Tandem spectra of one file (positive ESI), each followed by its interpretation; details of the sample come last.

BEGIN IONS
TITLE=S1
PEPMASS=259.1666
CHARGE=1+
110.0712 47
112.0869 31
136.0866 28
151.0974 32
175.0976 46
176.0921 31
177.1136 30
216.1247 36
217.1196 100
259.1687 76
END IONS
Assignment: Precursor loses C3H6 to 217.1196. By mass alone: 151.0974 C7H11N4+, 136.0866 C7H10N3+, 112.0869 C5H10N3+, 110.0712 C5H8N3+. Commonly read as 110.0712 (histidine immonium), though other structures fit. Tentative formulas, best first: C13H19N6+ (score 0.15, explains 86%). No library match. RT 10.3 min.

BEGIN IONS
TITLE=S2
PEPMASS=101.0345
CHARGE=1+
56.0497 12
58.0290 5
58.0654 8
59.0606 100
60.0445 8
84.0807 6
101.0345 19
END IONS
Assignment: Ion C3H5N2O2+, likely [M+H]+ of C3H4N2O2; structure open. Some main peaks are unassigned, so the spectrum may be mixed. RT 10.7 min.

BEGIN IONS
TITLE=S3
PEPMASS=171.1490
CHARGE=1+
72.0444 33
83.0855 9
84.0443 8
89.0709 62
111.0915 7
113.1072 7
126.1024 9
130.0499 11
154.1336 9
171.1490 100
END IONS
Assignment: Ion C9H19N2O+, likely [M+H]+ of C9H18N2O; structure open. RT 10.5 min.
Annotated peaks: m/z 72.0444 C3H6NO+ (loss of C6H13N); m/z 83.0855 C6H11+ (loss of C3H8N2O); m/z 84.0443 C4H6NO+ (loss of C5H13N); m/z 89.0709 C3H9N2O+ (loss of C6H10); m/z 111.0915 C6H11N2+ (loss of C3H8O); m/z 113.1072 C6H13N2+ (loss of C3H6O); m/z 171.1490 C9H19N2O+ (precursor)
Ranked candidates for C9H18N2O [M+H]+: 3-Cyclohexyl-1,1-dimethylurea, CN(C)C(=O)NC1CCCCC1, p=24%; not listed, p=76%

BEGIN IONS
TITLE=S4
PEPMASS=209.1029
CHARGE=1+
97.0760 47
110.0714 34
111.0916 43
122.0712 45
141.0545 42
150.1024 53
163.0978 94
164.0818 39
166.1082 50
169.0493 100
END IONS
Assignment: Tentative composition C9H13N4O2+. This scan alone may not settle the call. RT 10.3 min.
Annotated peaks: m/z 97.0760 C5H9N2+; m/z 110.0714 C5H8N3+ (loss of C4H5NO2); m/z 111.0916 C6H11N2+ (loss of C3H2N2O2); m/z 122.0712 C6H8N3+ (loss of C3H5NO2); m/z 150.1024 C8H12N3+ (loss of CHNO2); m/z 163.0978 C8H11N4+ (loss of CH2O2); m/z 164.0818 C8H10N3O+ (loss of CH3NO)

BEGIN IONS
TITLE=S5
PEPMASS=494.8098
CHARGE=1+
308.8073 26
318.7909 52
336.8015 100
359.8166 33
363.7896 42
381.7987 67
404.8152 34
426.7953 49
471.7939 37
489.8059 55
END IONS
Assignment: Reads as inorganic or metal-containing ion. RT 10.2 min.

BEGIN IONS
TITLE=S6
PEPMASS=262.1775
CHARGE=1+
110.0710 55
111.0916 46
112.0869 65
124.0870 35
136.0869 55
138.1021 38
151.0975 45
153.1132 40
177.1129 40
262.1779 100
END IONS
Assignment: Tentative composition C14H25NNaO2+. This ion alone may not settle the call. RT 10.3 min.

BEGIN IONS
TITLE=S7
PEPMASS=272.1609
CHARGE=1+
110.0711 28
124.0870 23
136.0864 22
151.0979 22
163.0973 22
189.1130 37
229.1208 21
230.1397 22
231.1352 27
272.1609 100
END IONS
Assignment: By mass alone: 163.0973 C8H11N4+, 151.0979 C7H11N4+, 136.0864 C7H10N3+, 124.0870 C6H10N3+, 110.0711 C5H8N3+. Commonly read as 110.0711 (histidine immonium), though other structures fit. No confident formula. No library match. RT 10.7 min.

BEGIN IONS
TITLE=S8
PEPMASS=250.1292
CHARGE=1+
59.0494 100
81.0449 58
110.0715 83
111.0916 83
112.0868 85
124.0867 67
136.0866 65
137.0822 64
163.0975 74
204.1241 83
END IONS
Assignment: Tentative composition C11H16N5O2+. RT 10.3 min.
Annotated peaks: m/z 59.0494 C3H7O+; m/z 81.0449 C4H5N2+; m/z 110.0715 C5H8N3+; m/z 111.0916 C6H11N2+; m/z 112.0868 C5H10N3+; m/z 124.0867 C6H10N3+; m/z 136.0866 C7H10N3+; m/z 137.0822 C6H9N4+; m/z 163.0975 C8H11N4+ (loss of C3H5NO2); m/z 204.1241 C10H14N5+ (loss of CH2O2)
Ranked candidates for C11H15N5O2 [M+H]+: O=C(O)C(Cc1cnc[nH]1)NCCc1cnc[nH]1 (in silico), p=15%; not listed, p=85%

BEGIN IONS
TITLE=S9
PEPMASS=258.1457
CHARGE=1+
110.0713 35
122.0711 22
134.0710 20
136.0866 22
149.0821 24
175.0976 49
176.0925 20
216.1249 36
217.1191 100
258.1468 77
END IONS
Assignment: Tentative composition C12H16N7+. This ion alone may not settle the call. RT 10.5 min.
Annotated peaks: m/z 110.0713 C5H8N3+; m/z 122.0711 C6H8N3+; m/z 134.0710 C7H8N3+; m/z 136.0866 C7H10N3+; m/z 149.0821 C7H9N4+; m/z 175.0976 C9H11N4+ (loss of C3H5N3); m/z 176.0925 C8H10N5+ (loss of C4H6N2); m/z 216.1249 C11H14N5+ (loss of CH2N2); m/z 217.1191 C10H13N6+ (loss of C2H3N); m/z 258.1468 C12H16N7+ (precursor)

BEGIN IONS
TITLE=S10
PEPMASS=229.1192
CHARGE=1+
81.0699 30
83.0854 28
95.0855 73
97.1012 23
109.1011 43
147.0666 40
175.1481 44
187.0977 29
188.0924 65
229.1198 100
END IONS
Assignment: Tentative composition C11H13N6+. This spectrum alone may not be enough to confirm it. RT 10.5 min.
Annotated peaks: m/z 81.0699 C6H9+; m/z 95.0855 C7H11+; m/z 147.0666 C7H7N4+ (loss of C4H6N2); m/z 187.0977 C10H11N4+ (loss of CH2N2); m/z 188.0924 C9H10N5+ (loss of C2H3N); m/z 229.1198 C11H13N6+ (precursor)

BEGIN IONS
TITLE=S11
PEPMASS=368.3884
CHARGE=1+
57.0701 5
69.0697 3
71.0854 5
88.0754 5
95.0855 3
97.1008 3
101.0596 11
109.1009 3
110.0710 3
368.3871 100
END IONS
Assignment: Tentative composition C24H50NO+. This spectrum alone may not be enough to confirm it. RT 10.4 min.
Annotated peaks: m/z 57.0701 C4H9+; m/z 69.0697 C5H9+; m/z 71.0854 C5H11+; m/z 88.0754 C4H10NO+; m/z 95.0855 C7H11+; m/z 97.1008 C7H13+; m/z 109.1009 C8H13+; m/z 368.3871 C24H50NO+ (precursor)
Ranked candidates for C24H49NO [M+H]+: tetracosanamide, CCCCCCCCCCCCCCCCCCCCCCCC(N)=O, p=26%; not listed, p=74%

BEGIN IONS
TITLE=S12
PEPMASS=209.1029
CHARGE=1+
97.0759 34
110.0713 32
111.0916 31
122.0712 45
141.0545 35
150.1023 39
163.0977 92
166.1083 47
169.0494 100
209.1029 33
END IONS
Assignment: Tentative composition C9H13N4O2+. This scan alone may not settle the call. RT 10.7 min.
Annotated peaks: m/z 97.0759 C5H9N2+; m/z 110.0713 C5H8N3+ (loss of C4H5NO2); m/z 111.0916 C6H11N2+ (loss of C3H2N2O2); m/z 122.0712 C6H8N3+ (loss of C3H5NO2); m/z 150.1023 C8H12N3+ (loss of CHNO2); m/z 163.0977 C8H11N4+ (loss of CH2O2); m/z 209.1029 C9H13N4O2+ (precursor)

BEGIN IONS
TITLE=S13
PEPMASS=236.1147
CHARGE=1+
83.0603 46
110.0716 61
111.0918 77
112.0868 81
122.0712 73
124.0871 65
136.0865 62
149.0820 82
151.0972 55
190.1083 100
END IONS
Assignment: Precursor loses CH2O2 to 190.1083. Tentative formulas, best first: C10H14N5O2+ (score 0.54, explains 100%). If C10H14N5O2+: fragment formulas: 190.1083 C9H12N5+, 151.0972 C7H11N4+, 149.0820 C7H9N4+, 136.0865 C7H10N3+, 124.0871 C6H10N3+, 122.0712 C6H8N3+, 112.0868 C5H10N3+, 111.0918 C6H11N2+, 110.0716 C5H8N3+, 83.0603 C4H7N2+. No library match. RT 10.7 min.

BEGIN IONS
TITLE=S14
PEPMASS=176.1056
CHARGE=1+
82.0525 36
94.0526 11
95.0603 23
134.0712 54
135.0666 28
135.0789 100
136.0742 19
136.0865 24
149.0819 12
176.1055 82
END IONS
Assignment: By mass alone: 149.0819 C7H9N4+, 136.0865 C7H10N3+, 135.0666 C6H7N4+, 134.0712 C7H8N3+. No confident formula. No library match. RT 10.7 min.

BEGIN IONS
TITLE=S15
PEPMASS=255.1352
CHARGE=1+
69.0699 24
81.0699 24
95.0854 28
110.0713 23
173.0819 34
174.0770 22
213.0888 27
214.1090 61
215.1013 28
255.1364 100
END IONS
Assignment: Precursor loses C3H6 to 213.0888. By mass alone: 174.0770 C8H8N5+, 173.0819 C9H9N4+, 110.0713 C5H8N3+, 95.0854 C7H11+, 81.0699 C6H9+, 69.0699 C5H9+. Commonly read as 110.0713 (histidine immonium), though other structures fit. No confident formula. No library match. RT 10.5 min.

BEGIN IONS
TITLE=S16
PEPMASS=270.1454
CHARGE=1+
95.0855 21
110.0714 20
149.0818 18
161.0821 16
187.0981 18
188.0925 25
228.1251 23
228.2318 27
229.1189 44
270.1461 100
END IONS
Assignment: By mass alone: 161.0821 C8H9N4+, 149.0818 C7H9N4+, 110.0714 C5H8N3+, 95.0855 C7H11+. Commonly read as 110.0714 (histidine immonium), though other structures fit. No confident formula. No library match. RT 10.2 min.

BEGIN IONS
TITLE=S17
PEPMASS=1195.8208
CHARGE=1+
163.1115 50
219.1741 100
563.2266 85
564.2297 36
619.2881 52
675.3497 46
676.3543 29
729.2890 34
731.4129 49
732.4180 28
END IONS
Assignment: By mass alone: 163.1115 C11H15O+. No confident formula. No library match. RT 10.7 min.

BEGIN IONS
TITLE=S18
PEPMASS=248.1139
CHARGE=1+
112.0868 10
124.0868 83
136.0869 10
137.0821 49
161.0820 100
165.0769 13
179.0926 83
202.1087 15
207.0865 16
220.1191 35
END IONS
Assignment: Tentative composition C11H14N5O2+. RT 10.6 min.
Annotated peaks: m/z 112.0868 C5H10N3+; m/z 124.0868 C6H10N3+; m/z 136.0869 C7H10N3+; m/z 137.0821 C6H9N4+; m/z 161.0820 C8H9N4+ (loss of C3H5NO2); m/z 165.0769 C7H9N4O+ (loss of C4H5NO); m/z 179.0926 C8H11N4O+ (loss of C3H3NO); m/z 202.1087 C10H12N5+ (loss of CH2O2); m/z 207.0865 C9H11N4O2+ (loss of C2H3N); m/z 220.1191 C10H14N5O+ (loss of CO)

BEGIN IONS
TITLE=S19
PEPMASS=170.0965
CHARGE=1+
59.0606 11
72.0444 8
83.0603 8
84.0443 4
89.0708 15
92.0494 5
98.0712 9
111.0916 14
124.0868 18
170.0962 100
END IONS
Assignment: Tentative composition C12H12N+. RT 10.2 min.

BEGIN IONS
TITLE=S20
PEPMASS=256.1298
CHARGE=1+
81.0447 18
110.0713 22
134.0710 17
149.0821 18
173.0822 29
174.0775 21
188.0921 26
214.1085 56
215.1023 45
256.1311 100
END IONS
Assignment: Precursor loses C6H10O4 to 110.0713. By mass alone: 174.0775 C8H8N5+, 173.0822 C9H9N4+, 149.0821 C7H9N4+, 134.0710 C7H8N3+, 110.0713 C5H8N3+, 81.0447 C4H5N2+. Commonly read as 110.0713 (histidine immonium), though other structures fit. No confident formula. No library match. RT 10.3 min.

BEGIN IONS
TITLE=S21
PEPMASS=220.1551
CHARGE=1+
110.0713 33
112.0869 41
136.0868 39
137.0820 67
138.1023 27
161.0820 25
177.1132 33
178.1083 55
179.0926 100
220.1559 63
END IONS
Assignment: Tentative composition C11H18N5+. RT 10.5 min.
Annotated peaks: m/z 110.0713 C5H8N3+; m/z 112.0869 C5H10N3+; m/z 136.0868 C7H10N3+ (loss of C4H8N2); m/z 137.0820 C6H9N4+ (loss of C5H9N); m/z 138.1023 C7H12N3+ (loss of C4H6N2); m/z 161.0820 C8H9N4+ (loss of C3H9N); m/z 178.1083 C8H12N5+ (loss of C3H6); m/z 220.1559 C11H18N5+ (precursor)

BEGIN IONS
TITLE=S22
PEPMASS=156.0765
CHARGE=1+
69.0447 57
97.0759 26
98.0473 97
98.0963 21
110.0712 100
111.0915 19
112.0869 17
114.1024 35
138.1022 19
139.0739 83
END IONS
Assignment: Likely histidine, NC(Cc1c[nH]cn1)C(=O)O (C6H9N3O2, [M+H]+). RT 10.7 min.
Annotated peaks: m/z 69.0447 C3H5N2+ (loss of C3H5NO2); m/z 97.0759 C5H9N2+ (loss of CHNO2); m/z 110.0712 C5H8N3+ histidine immonium; m/z 112.0869 C5H10N3+ (loss of CO2); m/z 139.0739 C6H9N3O+•
Ranked candidates for C6H9N3O2 [M+H]+: histidine, NC(Cc1c[nH]cn1)C(=O)O, p=76%; not listed, p=24%

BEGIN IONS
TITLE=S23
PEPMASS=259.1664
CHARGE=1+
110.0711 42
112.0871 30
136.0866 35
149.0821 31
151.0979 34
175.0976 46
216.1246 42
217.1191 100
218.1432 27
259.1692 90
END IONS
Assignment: Precursor loses C3H6 to 217.1191. By mass alone: 151.0979 C7H11N4+, 149.0821 C7H9N4+, 136.0866 C7H10N3+, 112.0871 C5H10N3+, 110.0711 C5H8N3+. Commonly read as 110.0711 (histidine immonium), though other structures fit. Tentative formulas, best first: C13H19N6+ (score 0.25, explains 86%). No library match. RT 10.7 min.

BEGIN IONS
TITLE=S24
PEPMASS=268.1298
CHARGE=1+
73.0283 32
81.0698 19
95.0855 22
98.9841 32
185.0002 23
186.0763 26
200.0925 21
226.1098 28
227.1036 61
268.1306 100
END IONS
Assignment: By mass alone: 95.0855 C7H11+, 81.0698 C6H9+, 73.0283 C3H5O2+. No confident formula. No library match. RT 10.6 min.

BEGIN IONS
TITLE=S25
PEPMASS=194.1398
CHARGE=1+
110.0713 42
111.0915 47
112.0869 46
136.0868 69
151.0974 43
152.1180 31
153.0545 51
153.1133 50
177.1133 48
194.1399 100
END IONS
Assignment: Tentative composition C9H16N5+. RT 10.6 min.
Annotated peaks: m/z 110.0713 C5H8N3+ (loss of C4H8N2); m/z 111.0915 C6H11N2+ (loss of C3H5N3); m/z 112.0869 C5H10N3+ (loss of C4H6N2); m/z 136.0868 C7H10N3+ (loss of C2H6N2); m/z 151.0974 C7H11N4+ (loss of C2H5N); m/z 152.1180 C8H14N3+ (loss of CH2N2); m/z 153.1133 C7H13N4+ (loss of C2H3N); m/z 194.1399 C9H16N5+ (precursor)

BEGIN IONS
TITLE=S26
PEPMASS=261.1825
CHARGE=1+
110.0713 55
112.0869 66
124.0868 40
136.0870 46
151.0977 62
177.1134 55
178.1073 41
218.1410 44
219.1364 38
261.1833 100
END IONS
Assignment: Precursor loses C3H6 to 219.1364. By mass alone: 151.0977 C7H11N4+, 136.0870 C7H10N3+, 124.0868 C6H10N3+, 112.0869 C5H10N3+, 110.0713 C5H8N3+. Commonly read as 110.0713 (histidine immonium), though other structures fit. Tentative formulas, best first: C13H21N6+ (score 0.46, explains 80%). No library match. RT 10.5 min.

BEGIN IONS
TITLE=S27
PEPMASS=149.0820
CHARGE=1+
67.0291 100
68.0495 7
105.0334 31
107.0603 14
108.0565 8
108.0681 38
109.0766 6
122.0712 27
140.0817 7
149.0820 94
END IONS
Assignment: Ion C7H9N4+, likely [M+H]+ of C7H8N4; structure open. RT 10.2 min.
Annotated peaks: m/z 67.0291 C3H3N2+ (loss of C4H6N2); m/z 68.0495 C4H6N+ (loss of C3H3N3); m/z 107.0603 C6H7N2+ (loss of CH2N2); m/z 108.0565 C5H6N3+ (loss of C2H3N); m/z 108.0681 C6H8N2+•; m/z 109.0766 C6H9N2+ (loss of CN2); m/z 122.0712 C6H8N3+ (loss of HCN); m/z 149.0820 C7H9N4+ (precursor)
Ranked candidates for C7H8N4 [M+H]+: (4,6-Dimethylpyrimidin-2-yl)cyanamide, Cc1cc(C)nc(NC#N)n1, p=9%; (2,6-dimethylpyrimidin-4-yl)cyanamide, Cc1cc(NC#N)nc(C)n1, p=9%; 5,7-dimethyl-[1,2,4]triazolo[1,5-a]pyrimidine, Cc1cc(C)n2ncnc2n1, p=6%; not listed, p=76%

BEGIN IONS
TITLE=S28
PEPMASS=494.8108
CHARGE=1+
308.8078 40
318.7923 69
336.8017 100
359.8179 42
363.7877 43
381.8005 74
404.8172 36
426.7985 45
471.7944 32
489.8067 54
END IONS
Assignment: Reads as inorganic or metal-containing ion. RT 10.6 min.

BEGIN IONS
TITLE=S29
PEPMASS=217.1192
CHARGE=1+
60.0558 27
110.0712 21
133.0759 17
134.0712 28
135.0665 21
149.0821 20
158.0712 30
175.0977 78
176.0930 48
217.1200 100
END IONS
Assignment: Tentative composition C10H13N6+. RT 10.4 min.
Annotated peaks: m/z 110.0712 C5H8N3+; m/z 133.0759 C8H9N2+ (loss of C2H4N4); m/z 134.0712 C7H8N3+ (loss of C3H5N3); m/z 135.0665 C6H7N4+ (loss of C4H6N2); m/z 149.0821 C7H9N4+ (loss of C3H4N2); m/z 158.0712 C9H8N3+ (loss of CH5N3); m/z 175.0977 C9H11N4+ (loss of CH2N2); m/z 176.0930 C8H10N5+ (loss of C2H3N); m/z 217.1200 C10H13N6+ (precursor)

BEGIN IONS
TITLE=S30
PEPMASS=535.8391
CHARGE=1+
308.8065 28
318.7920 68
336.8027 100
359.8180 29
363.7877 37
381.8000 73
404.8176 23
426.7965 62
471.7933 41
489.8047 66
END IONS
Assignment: Reads as inorganic or metal-containing ion. RT 10.6 min.

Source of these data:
Source given for the study: built environment
MS platform: Q Exactive
Preparation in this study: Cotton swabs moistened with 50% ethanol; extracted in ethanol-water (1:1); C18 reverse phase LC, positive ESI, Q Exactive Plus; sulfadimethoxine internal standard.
Run details: extract: 50% ethanol; material: plastic surface swab; surface location: water_fountain; method: C18 positive ESI Q Exactive Plus; setting: research building
Project: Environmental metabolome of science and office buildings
Tags: built environment
Accession: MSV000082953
